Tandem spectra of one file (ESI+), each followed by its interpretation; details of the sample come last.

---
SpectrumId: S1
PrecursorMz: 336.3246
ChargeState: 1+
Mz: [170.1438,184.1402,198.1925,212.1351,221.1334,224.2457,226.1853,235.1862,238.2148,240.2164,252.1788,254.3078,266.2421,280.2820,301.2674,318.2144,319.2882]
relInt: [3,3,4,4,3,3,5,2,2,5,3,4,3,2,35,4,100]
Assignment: Composition C22H42NO+; not identified further. A better scan would help confirm this. Retention time: 31.2 min.

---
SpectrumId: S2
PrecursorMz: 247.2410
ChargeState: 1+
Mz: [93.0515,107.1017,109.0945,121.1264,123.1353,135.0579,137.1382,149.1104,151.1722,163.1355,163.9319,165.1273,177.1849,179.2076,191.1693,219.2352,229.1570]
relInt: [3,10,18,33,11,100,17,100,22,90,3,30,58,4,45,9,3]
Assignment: Composition C18H31+; not identified further. A better scan would help confirm this. Some main peaks are unassigned, so the spectrum may be mixed. Retention time: 32.5 min.

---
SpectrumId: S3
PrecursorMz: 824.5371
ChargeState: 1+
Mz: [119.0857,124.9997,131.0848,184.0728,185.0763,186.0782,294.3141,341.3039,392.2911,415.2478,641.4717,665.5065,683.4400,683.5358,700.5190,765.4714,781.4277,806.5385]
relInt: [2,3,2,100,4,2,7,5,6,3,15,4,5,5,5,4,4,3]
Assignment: Ion formula probably C45H79NO10P+. A better scan would help confirm this. Estimated probability 0.77. Retention time: 32.1 min.
Peaks: m/z 765.4714 C42H70O10P+ (loss of C3H9N) | m/z 683.5358 C40H76O6P+ (loss of C5H3NO4) | m/z 641.4717 C33H70O9P+ (loss of C12H9NO) | m/z 392.2911 C20H43NO4P+ | m/z 341.3039 C21H41O3+ | m/z 294.3141 C20H40N+ | m/z 184.0728 C5H15NO4P+

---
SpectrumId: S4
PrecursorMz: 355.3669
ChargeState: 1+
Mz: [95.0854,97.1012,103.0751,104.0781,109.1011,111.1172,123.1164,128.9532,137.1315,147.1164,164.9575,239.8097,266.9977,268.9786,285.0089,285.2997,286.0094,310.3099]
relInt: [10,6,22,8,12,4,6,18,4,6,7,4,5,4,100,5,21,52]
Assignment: Reads as siloxane background ion. Estimated probability 0.95. Retention time: 30.8 min.

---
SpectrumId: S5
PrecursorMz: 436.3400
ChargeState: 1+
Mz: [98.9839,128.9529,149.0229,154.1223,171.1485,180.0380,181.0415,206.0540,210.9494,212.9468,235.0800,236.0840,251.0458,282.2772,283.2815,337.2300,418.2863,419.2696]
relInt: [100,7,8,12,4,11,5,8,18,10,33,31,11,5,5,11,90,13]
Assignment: Ion formula probably C26H46NO4+. A better scan would help confirm this. Some main peaks are unassigned, so the spectrum may be mixed. Retention time: 30.9 min.

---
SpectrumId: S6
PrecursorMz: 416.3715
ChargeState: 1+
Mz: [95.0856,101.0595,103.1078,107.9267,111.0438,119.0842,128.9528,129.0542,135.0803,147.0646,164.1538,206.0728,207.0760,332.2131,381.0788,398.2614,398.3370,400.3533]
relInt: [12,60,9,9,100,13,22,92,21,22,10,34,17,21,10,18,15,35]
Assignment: Likely formula C24H46O4 ([M+NH4]+, ion C24H50NO4+). Class: Fatty Acyls. Estimated probability 0.82. Retention time: 32.6 min.
Possible structures for C24H46O4 [M+NH4]+ (probability): 6-octadecoxy-6-oxohexanoic acid, CCCCCCCCCCCCCCCCCCOC(=O)CCCCC(=O)O: 0.07 | 6-(16-methylheptadecoxy)-6-oxohexanoic acid, CC(C)CCCCCCCCCCCCCCCOC(=O)CCCCC(=O)O: 0.07 | bis(7-methyloctyl) hexanedioate, CC(C)CCCCCCOC(=O)CCCCC(=O)OCCCCCCC(C)C: 0.06 | other: 0.80
Peaks: m/z 147.0646 C6H11O4+ | m/z 135.0803 C9H11O+ | m/z 129.0542 C6H9O3+ | m/z 111.0438 C6H7O2+ | m/z 101.0595 C5H9O2+ | m/z 95.0856 C7H11+

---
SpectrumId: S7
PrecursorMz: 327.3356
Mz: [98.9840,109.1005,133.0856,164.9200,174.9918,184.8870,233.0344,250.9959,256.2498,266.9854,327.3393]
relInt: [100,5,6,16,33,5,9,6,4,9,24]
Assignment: Low-mass fragments fit 109.1005 C8H13+. Retention time: 31.4 min.

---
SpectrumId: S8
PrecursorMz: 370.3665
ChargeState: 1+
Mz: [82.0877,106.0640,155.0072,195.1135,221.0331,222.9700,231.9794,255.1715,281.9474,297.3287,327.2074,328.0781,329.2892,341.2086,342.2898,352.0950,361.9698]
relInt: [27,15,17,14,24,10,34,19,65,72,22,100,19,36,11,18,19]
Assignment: Ion formula probably C23H48NO2+. A better scan would help confirm this. Retention time: 32.0 min.

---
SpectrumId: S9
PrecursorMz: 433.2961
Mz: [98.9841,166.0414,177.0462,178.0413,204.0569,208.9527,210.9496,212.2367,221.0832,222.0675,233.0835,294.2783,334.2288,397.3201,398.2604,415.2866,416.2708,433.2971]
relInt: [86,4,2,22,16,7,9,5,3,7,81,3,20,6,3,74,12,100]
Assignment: Neutral losses: NH3 to 416.2708, H2O to 415.2866. Retention time: 30.9 min.

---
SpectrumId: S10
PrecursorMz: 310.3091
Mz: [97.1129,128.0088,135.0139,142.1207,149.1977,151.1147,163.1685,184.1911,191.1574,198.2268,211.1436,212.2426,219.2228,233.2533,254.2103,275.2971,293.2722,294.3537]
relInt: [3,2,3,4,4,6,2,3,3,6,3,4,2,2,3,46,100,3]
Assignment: Ion formula probably C20H40NO+. Retention time: 32.2 min.

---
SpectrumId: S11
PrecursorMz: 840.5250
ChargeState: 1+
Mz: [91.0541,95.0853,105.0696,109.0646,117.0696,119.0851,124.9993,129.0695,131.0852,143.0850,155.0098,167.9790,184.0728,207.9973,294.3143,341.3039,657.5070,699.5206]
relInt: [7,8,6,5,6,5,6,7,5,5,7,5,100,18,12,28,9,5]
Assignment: Low-mass fragments fit 131.0852 C10H11+, 129.0695 C10H9+, 119.0851 C9H11+, 117.0696 C9H9+, 109.0646 C7H9O+, 105.0696 C8H9+, 95.0853 C7H11+, 91.0541 C7H7+. Retention time: 31.8 min.

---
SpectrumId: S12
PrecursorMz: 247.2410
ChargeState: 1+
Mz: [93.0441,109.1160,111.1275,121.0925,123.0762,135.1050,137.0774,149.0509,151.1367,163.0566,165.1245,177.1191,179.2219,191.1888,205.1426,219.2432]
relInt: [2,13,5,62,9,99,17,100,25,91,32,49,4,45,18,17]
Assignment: Composition C18H31+; not identified further. A better scan would help confirm this. Some main peaks are unassigned, so the spectrum may be mixed. Retention time: 31.4 min.

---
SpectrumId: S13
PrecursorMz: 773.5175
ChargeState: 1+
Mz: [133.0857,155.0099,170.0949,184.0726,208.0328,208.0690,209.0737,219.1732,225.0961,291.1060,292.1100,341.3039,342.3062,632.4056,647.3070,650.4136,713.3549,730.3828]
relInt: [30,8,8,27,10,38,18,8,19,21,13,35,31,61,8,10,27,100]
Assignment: Low-mass fragments fit 133.0857 C6H13O3+. Often a marker: 133.0857 (polyethylene glycol unit); isomers are possible. Retention time: 31.1 min.

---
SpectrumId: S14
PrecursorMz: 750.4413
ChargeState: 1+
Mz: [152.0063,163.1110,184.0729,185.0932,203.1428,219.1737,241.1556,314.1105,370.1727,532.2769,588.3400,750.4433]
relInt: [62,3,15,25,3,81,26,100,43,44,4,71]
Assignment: Likely formula C44H61N3O6 ([M+Na]+, ion C44H61N3NaO6+). Estimated probability 0.85. Retention time: 31.2 min.
Possible structures for C44H61N3O6 [M+Na]+ (probability): CC(C)(C)c1cc(Cn2c(=O)n(Cc3cc(C(C)(C)C)c(O)c(C(C)(C)C)c3)c(=O)n(Cc3cc(C(C)(C)C)c(O)c(C(C)(C)C)c3)c2=O)ccc1O: 0.24 | CCCCc1cc(O)ccc1Cn1c(=O)n(Cc2cc(CCCC)c(O)c(CCCC)c2)c(=O)n(Cc2cc(CCCC)c(O)c(CCCC)c2)c1=O: 0.03 | other: 0.73
Peaks: m/z 750.4433 C44H61N3NaO6+ (precursor) | m/z 532.2769 C29H39N3NaO5+ | m/z 370.1727 C18H25N3NaO4+ | m/z 314.1105 C14H17N3NaO4+ | m/z 241.1556 C15H22NaO+ | m/z 219.1737 C15H23O+ | m/z 185.0932 C11H14NaO+ | m/z 184.0729 C10H11NNaO+ | m/z 152.0063 C3H3N3NaO3+

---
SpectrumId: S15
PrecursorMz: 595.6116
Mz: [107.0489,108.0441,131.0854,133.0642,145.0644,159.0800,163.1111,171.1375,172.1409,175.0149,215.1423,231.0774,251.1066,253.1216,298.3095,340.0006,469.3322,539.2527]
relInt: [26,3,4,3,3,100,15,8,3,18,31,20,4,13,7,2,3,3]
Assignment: Ion formula probably C38H79N2O2+. Retention time: 32.4 min.

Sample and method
Organism: Mus musculus
Instrument: LTQ Orbitrap Velos
Study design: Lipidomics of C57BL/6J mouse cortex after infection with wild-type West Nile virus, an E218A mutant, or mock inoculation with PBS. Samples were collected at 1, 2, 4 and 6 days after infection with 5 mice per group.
Preparation in this study: MPLEx chloroform/methanol extraction of homogenized cortex, lipid phase analysed by reversed-phase LC-MS/MS (C18 HSS T3 150 mm column), positive mode, LTQ Orbitrap Velos.
Extract: MPLEx chloroform/methanol, lipid phase
Treatment: West Nile virus E218A mutant
Method: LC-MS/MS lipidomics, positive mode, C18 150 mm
Strain: C57BL/6J
Time: 6 days
Material: brain cortex
Title: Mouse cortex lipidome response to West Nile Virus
Tags: omics, lipidomics, WNV
Repository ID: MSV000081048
